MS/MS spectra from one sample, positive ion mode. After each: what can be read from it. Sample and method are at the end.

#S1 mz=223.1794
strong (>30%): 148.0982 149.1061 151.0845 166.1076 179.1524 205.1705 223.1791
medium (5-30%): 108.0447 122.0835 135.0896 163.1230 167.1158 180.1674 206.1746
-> Tentative composition C13H23N2O+. A better scan would help confirm this. Elutes at 355 s.
Fragment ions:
- 223.1791 C13H23N2O+ (precursor)
- 205.1705 C13H21N2+ loss of H2O
- 179.1524 C11H19N2+ loss of C2H4O
- 167.1158 C9H15N2O+ loss of C4H8
- 163.1230 C10H15N2+ loss of C3H8O
- 151.0845 C8H11N2O+ loss of C5H12
- 149.1061 C9H13N2+ loss of C4H10O
- 108.0447 C6H6NO+

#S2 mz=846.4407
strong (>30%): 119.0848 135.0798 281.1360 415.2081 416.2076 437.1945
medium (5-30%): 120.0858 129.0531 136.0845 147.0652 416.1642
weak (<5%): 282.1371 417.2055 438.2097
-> Tentative composition C48H64NO12+. Another ion of the same compound would help confirm this. Elutes at 369 s.
Fragment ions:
- 437.1945 C26H29O6+
- 417.2055 C27H29O4+
- 416.1642 C29H22NO2+
- 415.2081 C24H31O6+
- 281.1360 C15H21O5+
- 147.0652 C6H11O4+
- 135.0798 C9H11O+
- 129.0531 C6H9O3+
- 119.0848 C9H11+

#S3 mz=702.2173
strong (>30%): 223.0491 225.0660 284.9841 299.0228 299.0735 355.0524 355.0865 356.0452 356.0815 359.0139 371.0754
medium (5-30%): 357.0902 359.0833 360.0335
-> Likely siloxane background ion. A better scan would help confirm this. Elutes at 394 s.

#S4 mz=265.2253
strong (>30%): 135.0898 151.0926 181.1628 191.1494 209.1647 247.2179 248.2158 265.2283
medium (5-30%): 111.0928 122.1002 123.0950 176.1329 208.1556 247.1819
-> Tentative composition C16H29N2O+. A better scan would help confirm this. Much of the strong signal is not assigned to this ion. Elutes at 381 s.

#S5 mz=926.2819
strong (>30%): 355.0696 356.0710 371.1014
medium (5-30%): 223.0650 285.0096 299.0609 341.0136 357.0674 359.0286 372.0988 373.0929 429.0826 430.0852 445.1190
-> Likely siloxane background ion. Elutes at 410 s.

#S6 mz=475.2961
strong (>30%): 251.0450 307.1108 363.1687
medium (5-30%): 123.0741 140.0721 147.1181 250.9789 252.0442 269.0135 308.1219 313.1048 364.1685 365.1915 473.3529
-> The ion is C28H44O4P+. Likely class: Organic phosphoric acids and derivatives. A better scan would help confirm this. Elutes at 404 s.
Fragment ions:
- 363.1687 C20H28O4P+
- 251.0450 C12H12O4P+

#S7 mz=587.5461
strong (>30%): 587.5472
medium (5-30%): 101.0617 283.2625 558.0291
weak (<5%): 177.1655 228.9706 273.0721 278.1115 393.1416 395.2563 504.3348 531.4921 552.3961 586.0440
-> The ion is C36H72N2NaO2+. Another ion of the same compound would help confirm this. Elutes at 402 s.

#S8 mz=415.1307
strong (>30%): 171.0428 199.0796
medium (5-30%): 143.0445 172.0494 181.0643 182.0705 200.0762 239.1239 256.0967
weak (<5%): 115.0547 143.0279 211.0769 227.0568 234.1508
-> [M+H]+ of C21H22N2O5S: nafcillin, CCOc1ccc2ccccc2c1C(O)=NC1C(=O)N2C1SC(C)(C)C2C(=O)O. Elutes at 365 s.

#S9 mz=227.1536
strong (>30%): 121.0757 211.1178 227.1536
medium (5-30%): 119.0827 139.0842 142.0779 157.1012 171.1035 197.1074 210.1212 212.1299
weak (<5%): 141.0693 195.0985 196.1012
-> Ion C15H19N2+, likely [M+H]+ of C15H18N2; structure open. A better scan would help confirm this. Elutes at 370 s.
Fragment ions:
- 227.1536 C15H19N2+ (precursor)
- 197.1074 C13H13N2+ loss of C2H6
- 157.1012 C12H13+ loss of C3H6N2
- 141.0693 C11H9+ loss of C4H10N2
- 121.0757 C7H9N2+

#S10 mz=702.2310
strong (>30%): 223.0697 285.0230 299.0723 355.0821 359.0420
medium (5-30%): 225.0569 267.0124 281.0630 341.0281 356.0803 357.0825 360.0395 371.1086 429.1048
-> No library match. Formula: undetermined. Elutes at 391 s.

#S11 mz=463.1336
strong (>30%): 207.0282 223.0598 225.0406 281.0474 299.0589
medium (5-30%): 224.0645 226.0450 282.0598 283.0318 285.0146 297.0779 300.0650 301.0609 355.0669
-> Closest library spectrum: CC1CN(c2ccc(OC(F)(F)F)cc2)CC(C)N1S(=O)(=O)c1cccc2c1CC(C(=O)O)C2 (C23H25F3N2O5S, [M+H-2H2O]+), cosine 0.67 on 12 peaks; too weak to name it. Formula: undetermined. Elutes at 389 s.

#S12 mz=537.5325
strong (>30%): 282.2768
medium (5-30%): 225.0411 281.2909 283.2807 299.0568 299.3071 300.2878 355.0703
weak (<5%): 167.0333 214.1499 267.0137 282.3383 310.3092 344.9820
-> [M+H]+ of C34H68N2O2; a weak lead is N-[2-(hexadecanoylamino)ethyl]hexadecanamide, CCCCCCCCCCCCCCCC(=O)NCCNC(=O)CCCCCCCCCCCCCCC or something close to it. Likely class: Fatty Acyls. A better scan would help confirm this. Elutes at 397 s.
Fragment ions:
- 300.2878 C18H38NO2+
- 282.2768 C18H36NO+
Ranked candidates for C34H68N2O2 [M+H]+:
- N-[2-(hexadecanoylamino)ethyl]hexadecanamide, CCCCCCCCCCCCCCCC(=O)NCCNC(=O)CCCCCCCCCCCCCCC: 68%
- 2-hexyl-N-[2-(2-hexyldecanoylamino)ethyl]decanamide, CCCCCCCCC(CCCCCC)C(=O)NCCNC(=O)C(CCCCCC)CCCCCCCC: 4%
- something else: 28%

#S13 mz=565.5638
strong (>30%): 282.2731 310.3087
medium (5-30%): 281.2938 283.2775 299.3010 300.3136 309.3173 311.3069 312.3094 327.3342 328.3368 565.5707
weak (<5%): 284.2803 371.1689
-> The ion is C36H73N2O2+. A better scan would help confirm this. Elutes at 396 s.

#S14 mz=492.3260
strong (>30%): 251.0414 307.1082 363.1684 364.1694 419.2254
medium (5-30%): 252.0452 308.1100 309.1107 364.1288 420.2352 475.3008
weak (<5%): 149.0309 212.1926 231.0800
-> Tentative composition C28H47NO4P+. Another ion of the same compound would help confirm this. Elutes at 405 s.
Fragment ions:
- 363.1684 C20H28O4P+
- 307.1082 C16H20O4P+
- 231.0800 C17H11O+

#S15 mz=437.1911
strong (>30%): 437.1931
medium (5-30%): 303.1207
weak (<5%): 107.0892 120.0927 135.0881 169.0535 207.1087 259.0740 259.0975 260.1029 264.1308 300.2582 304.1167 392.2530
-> Ion C24H30NaO6+, likely [M+Na]+ of C24H30O6; structure open. A better scan would help confirm this. Elutes at 372 s.
Ranked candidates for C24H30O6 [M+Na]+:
- Dimethyldibenzylidene sorbitol, Cc1ccc(C2OC3COC(c4ccc(C)c(C)c4)OC3C(C(O)CO)O2)cc1C: 21%
- CCc1ccc(C2OC3COC(c4ccc(CC)cc4)OC3C(C(O)CO)O2)cc1: 5%
- Cc1ccc(C2OC3COC(c4ccc(C)cc4C)OC3C(C(O)CO)O2)c(C)c1: 4%
- Cc1ccc(C2OCC(C3OC(c4ccc(C)c(C)c4)OC3C(O)CO)O2)cc1C: 4%
- something else: 66%

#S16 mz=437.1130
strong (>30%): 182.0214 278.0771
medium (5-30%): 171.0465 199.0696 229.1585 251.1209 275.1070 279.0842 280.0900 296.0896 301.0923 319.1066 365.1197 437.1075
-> [M+Na]+ of C21H22N2O5S; best candidate, uncertain: nafcillin, CCOc1ccc2ccccc2c1C(O)=NC1C(=O)N2C1SC(C)(C)C2C(=O)O. Elutes at 364 s.
Fragment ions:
- 437.1075 C21H22N2NaO5S+ (precursor)
- 301.0923 C17H14N2NaO2+
- 279.0842 C18H15OS+
- 278.0771 C15H13NNaO3+
- 251.1209 C13H19N2OS+
- 171.0465 C8H11O2S+
Ranked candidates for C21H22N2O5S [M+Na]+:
- nafcillin, CCOc1ccc2ccccc2c1C(O)=NC1C(=O)N2C1SC(C)(C)C2C(=O)O: 58%
- CCOc1ccc2ccccc2c1NC(=O)C1C(=O)N2C1SC(C)(C)C2C(=O)O: 19%
- something else: 23%

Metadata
Species: Staphylococcus aureus
Acquired on: impact
Sample: medium: RPMI + 10% LB; strain: D712; time: 4.00 h; method: positive polarity, MS2
Dataset: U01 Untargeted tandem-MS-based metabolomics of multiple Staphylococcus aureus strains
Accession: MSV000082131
